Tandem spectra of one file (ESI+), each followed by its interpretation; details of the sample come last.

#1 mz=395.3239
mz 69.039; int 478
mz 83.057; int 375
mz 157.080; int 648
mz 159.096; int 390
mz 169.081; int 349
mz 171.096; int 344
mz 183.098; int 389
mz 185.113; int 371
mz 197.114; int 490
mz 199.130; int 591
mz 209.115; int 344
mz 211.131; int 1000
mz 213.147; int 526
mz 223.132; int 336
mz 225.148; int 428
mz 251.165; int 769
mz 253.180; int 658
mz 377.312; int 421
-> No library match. No formula scored well. Neutral losses: H2O to 377.312. It comes off at 352 s.

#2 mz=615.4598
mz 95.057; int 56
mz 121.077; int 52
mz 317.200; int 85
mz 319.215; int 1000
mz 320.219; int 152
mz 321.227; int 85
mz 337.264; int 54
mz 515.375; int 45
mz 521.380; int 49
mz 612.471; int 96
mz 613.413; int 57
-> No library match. Formula candidates: C33H63N2O8+ (68% of fragment height). It comes off at 334 s.

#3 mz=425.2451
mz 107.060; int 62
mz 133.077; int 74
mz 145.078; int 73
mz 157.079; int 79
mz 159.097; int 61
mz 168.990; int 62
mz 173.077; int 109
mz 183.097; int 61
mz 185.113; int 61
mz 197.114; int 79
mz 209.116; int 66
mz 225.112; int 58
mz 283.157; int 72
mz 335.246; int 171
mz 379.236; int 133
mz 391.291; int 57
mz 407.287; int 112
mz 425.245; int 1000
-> Ion formula probably C25H33N2O4+. This scan alone may not settle the call. It comes off at 330 s.

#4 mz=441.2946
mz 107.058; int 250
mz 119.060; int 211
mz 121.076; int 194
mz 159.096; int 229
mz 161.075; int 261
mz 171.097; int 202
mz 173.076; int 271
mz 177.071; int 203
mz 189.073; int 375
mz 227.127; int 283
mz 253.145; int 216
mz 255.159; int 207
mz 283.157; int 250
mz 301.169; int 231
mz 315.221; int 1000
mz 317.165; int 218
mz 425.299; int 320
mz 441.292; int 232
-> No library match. No formula scored well. Low-mass fragments fit 121.076 C7H9N2+, 119.060 C7H7N2+. It comes off at 337 s.

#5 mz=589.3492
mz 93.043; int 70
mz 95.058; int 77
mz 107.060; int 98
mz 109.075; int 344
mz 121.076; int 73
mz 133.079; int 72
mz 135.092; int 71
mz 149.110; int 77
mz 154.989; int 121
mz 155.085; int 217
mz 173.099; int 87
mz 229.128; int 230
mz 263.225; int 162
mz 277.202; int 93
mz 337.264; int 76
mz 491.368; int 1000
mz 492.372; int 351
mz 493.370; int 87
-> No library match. No formula scored well. Low-mass fragments fit 155.085 C12H11+, 121.076 C7H9N2+, 107.060 C6H7N2+. It comes off at 350 s.

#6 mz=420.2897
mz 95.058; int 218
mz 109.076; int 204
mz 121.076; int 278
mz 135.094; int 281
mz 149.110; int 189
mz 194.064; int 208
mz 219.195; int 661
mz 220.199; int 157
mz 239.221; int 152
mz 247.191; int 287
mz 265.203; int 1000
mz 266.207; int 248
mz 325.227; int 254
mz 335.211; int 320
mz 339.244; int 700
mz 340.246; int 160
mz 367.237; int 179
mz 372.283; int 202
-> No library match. No formula scored well. Low-mass fragments fit 121.076 C7H9N2+, 109.076 C6H9N2+. It comes off at 331 s.

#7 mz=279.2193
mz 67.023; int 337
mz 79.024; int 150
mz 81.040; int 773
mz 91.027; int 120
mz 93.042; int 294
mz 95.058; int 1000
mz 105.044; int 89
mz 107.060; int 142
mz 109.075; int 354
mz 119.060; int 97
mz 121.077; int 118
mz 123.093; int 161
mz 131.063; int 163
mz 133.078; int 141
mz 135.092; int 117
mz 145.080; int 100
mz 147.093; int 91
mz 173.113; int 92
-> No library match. No formula scored well. Low-mass fragments fit 135.092 C8H11N2+, 119.060 C7H7N2+, 107.060 C6H7N2+. It comes off at 338 s.

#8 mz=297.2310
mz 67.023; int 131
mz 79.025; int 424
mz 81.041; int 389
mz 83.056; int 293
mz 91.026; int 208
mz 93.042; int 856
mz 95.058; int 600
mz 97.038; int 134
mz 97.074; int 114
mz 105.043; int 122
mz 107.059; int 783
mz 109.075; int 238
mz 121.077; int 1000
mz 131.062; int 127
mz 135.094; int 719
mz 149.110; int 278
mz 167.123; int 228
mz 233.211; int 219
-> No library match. No formula scored well. Low-mass fragments fit 109.075 C6H9N2+. It comes off at 333 s.

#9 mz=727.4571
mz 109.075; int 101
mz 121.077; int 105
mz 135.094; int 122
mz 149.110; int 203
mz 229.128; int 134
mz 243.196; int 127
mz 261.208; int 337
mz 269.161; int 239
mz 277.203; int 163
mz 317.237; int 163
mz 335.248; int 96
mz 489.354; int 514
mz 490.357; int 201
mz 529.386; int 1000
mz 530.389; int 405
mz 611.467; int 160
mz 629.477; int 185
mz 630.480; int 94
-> Ion formula probably C39H68O10P+. This ion alone may not settle the call. It comes off at 336 s.

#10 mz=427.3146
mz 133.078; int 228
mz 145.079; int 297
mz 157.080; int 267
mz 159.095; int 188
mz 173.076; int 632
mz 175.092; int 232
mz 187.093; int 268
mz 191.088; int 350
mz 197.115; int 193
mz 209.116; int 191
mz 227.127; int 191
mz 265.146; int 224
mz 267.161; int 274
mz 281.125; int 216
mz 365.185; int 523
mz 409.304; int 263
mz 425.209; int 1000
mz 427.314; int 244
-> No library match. No formula scored well. Neutral losses: H2O to 409.304. It comes off at 337 s.

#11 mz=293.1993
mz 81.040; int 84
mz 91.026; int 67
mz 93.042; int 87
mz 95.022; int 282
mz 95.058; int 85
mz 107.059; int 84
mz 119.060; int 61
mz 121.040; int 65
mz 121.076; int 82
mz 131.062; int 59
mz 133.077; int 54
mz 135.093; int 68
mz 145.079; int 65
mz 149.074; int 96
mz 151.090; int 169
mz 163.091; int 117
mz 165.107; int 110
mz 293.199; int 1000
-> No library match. No formula scored well. Low-mass fragments fit 121.076 C7H9N2+, 119.060 C7H7N2+. It comes off at 327 s.

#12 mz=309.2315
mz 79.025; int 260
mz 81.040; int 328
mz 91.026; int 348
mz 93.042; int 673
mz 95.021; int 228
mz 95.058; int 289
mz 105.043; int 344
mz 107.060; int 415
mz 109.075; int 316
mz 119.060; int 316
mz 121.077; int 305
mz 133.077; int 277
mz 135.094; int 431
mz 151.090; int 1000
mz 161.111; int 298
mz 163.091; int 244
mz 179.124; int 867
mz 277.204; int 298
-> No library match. No formula scored well. Neutral losses: CH4O to 277.204. Low-mass fragments fit 119.060 C7H7N2+, 107.060 C6H7N2+. It comes off at 346 s.

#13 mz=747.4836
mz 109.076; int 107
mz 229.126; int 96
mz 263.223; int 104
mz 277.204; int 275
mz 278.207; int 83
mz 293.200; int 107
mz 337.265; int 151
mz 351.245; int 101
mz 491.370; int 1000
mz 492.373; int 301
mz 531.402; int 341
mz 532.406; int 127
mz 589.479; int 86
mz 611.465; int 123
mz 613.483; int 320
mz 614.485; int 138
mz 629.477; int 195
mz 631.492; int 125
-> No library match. No formula scored well. Low-mass fragments fit 109.076 C6H9N2+. It comes off at 351 s.

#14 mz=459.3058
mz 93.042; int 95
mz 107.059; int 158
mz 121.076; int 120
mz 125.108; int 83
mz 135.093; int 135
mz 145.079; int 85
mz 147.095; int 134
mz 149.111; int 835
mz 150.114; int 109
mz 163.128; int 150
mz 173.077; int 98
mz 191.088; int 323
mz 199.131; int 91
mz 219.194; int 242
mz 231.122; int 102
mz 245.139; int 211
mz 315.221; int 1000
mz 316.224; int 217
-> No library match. No formula scored well. Low-mass fragments fit 125.108 C7H13N2+, 121.076 C7H9N2+. It comes off at 356 s.

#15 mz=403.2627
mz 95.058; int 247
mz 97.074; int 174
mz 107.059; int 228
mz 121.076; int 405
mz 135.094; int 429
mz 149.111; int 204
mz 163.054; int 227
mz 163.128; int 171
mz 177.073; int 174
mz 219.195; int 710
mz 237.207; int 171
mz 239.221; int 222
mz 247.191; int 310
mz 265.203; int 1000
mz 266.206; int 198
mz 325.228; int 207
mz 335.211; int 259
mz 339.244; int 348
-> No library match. No formula scored well. Low-mass fragments fit 121.076 C7H9N2+. It comes off at 330 s.

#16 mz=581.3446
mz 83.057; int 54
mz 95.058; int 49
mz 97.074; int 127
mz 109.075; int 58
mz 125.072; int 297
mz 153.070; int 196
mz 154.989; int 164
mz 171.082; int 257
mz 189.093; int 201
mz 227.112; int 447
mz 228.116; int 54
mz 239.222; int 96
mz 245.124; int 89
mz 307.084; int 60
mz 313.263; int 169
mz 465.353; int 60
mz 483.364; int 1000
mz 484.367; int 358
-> Ion formula probably C28H54O10P+. This ion alone may not settle the call. It comes off at 341 s.

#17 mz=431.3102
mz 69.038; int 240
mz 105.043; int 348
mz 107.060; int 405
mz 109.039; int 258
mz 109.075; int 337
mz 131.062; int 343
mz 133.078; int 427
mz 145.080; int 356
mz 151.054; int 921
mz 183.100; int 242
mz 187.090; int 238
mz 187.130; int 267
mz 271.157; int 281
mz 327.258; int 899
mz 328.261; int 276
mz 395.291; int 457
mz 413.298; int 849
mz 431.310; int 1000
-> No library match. No formula scored well. Neutral losses: H2O to 413.298. Low-mass fragments fit 109.039 C5H5N2O+, 107.060 C6H7N2+. It comes off at 340 s.

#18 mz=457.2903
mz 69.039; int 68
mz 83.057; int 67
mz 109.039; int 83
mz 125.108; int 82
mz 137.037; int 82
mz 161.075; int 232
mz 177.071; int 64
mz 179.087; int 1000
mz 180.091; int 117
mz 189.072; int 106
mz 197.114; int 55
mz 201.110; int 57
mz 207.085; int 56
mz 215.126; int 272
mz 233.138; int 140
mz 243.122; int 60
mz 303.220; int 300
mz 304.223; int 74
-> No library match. No formula scored well. Low-mass fragments fit 125.108 C7H13N2+, 109.039 C5H5N2O+. It comes off at 344 s.

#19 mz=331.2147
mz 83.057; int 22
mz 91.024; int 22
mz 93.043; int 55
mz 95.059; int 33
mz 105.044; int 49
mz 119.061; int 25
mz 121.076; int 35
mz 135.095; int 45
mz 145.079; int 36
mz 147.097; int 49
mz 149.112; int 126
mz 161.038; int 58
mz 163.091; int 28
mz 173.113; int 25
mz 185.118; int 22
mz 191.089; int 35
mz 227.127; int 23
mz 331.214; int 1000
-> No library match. No formula scored well. Low-mass fragments fit 121.076 C7H9N2+, 119.061 C7H7N2+, 105.044 C6H5N2+. It comes off at 346 s.

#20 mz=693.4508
mz 154.989; int 46; id C6H4O3P+
mz 521.433; int 165
mz 522.437; int 78
mz 539.443; int 195
mz 540.447; int 79
mz 595.471; int 982; id C39H63O4+ (H3PO4 lost)
mz 596.475; int 488
mz 597.479; int 103
mz 613.483; int 99; id C39H65O5+ (HPO3 lost)
mz 614.485; int 50
mz 675.440; int 45; id C39H64O7P+ (H2O lost)
mz 693.451; int 1000; id C39H66O8P+ precursor
-> C39H66O8P+; most likely C39H65O8P as [M+H]+. No structure assigned. This scan alone may not settle the call. Confidence 0.71. It comes off at 354 s.

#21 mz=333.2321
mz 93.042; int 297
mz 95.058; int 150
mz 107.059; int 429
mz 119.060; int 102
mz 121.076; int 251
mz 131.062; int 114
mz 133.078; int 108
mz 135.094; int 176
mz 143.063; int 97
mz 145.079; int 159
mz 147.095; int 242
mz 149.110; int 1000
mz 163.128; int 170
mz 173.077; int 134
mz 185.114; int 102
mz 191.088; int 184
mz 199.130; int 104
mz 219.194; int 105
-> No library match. No formula scored well. Low-mass fragments fit 121.076 C7H9N2+, 119.060 C7H7N2+. It comes off at 343 s.

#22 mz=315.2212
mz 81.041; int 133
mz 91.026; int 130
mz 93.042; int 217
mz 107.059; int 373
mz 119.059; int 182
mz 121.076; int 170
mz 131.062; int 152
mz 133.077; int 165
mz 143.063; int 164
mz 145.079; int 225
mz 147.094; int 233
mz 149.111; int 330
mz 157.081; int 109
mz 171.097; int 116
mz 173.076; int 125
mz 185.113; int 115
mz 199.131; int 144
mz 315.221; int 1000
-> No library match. No formula scored well. Low-mass fragments fit 107.059 C6H7N2+. It comes off at 356 s.

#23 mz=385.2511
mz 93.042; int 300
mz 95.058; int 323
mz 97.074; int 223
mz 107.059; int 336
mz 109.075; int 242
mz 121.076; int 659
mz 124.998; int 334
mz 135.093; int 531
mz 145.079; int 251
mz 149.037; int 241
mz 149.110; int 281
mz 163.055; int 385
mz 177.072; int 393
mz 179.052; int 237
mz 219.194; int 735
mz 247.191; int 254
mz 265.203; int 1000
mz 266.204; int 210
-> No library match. No formula scored well. Low-mass fragments fit 121.076 C7H9N2+, 109.075 C6H9N2+. It comes off at 328 s.

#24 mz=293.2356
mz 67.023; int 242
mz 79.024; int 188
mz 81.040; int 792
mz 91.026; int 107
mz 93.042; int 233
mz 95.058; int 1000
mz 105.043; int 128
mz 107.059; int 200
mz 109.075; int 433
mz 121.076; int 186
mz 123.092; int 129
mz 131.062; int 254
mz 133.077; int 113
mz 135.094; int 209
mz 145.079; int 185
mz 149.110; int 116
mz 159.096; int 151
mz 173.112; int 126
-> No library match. No formula scored well. Low-mass fragments fit 123.092 C7H11N2+, 121.076 C7H9N2+. It comes off at 338 s.

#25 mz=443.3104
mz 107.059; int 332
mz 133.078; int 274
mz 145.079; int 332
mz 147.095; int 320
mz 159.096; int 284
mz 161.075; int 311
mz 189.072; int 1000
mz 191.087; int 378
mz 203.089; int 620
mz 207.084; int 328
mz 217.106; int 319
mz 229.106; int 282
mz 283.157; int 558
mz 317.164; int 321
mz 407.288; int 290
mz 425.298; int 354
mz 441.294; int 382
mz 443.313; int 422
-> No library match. No formula scored well. Neutral losses: H2O to 425.298, 2 H2O to 407.288. It comes off at 335 s.

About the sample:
Organism: Ramaria formosa
Mass spectrometer: impact HD
Extract: methanol
Setting: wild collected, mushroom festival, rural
Material: mushroom fruiting body tissue
Study: Mount Pisgah Mushrooms 2019 Samples
